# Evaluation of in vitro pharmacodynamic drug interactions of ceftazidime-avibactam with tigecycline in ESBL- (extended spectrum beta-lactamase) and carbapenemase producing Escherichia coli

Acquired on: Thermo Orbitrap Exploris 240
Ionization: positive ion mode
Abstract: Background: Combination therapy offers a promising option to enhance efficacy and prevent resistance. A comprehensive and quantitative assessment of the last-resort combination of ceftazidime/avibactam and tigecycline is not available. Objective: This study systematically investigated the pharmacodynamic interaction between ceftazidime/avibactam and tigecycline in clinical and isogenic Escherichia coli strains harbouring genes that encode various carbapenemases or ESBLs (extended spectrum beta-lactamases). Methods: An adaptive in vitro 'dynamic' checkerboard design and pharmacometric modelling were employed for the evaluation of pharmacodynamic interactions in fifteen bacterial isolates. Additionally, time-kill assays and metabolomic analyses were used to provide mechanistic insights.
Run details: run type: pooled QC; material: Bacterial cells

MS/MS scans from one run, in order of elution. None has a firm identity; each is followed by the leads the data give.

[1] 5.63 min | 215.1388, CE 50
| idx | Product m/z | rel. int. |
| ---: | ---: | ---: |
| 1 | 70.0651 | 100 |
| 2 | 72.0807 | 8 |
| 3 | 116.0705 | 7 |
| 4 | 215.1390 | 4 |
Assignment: Likely H-Pro-Val-OH, CC(C)C(NC(=O)C1CCCN1)C(=O)O or a close isomer (C10H18N2O3, [M+H]+). Likely class: Carboxylic acids and derivatives. (p = 0.78).
Possible structures for C10H18N2O3 [M+H]+ (probability): H-Pro-Val-OH, CC(C)C(NC(=O)C1CCCN1)C(=O)O (0.78) | other (0.22)

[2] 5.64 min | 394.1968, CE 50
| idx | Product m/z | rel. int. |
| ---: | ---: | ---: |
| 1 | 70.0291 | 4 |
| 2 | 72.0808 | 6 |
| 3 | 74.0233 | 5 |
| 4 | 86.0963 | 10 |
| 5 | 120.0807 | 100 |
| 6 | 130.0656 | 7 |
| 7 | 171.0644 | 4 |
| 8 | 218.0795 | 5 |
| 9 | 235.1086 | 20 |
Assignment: Ion C19H28N3O6+, likely [M+H]+ of C19H27N3O6; structure open. (p = 0.93).
Possible structures for C19H27N3O6 [M+H]+ (probability): Asp-Phe-Leu, CC(C)CC(NC(=O)C(Cc1ccccc1)NC(=O)C(N)CC(=O)O)C(=O)O (0.30) | Asp-Phe-Ile, CCC(C)C(NC(=O)C(Cc1ccccc1)NC(=O)C(N)CC(=O)O)C(=O)O (0.18) | other (0.52)

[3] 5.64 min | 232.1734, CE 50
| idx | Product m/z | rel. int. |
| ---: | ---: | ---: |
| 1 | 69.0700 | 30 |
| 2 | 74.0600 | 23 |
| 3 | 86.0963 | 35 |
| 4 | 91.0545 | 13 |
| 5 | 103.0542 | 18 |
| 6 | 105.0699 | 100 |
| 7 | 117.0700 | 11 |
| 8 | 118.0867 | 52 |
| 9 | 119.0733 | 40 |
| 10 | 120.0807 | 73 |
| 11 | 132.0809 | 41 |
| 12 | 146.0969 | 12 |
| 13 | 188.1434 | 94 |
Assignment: Ion C11H23N2O3+, likely [M+H]+ of C11H22N2O3; structure open. Likely class: Carboxylic acids and derivatives. The selected precursor is its M+1 isotope peak. (p = 0.80)
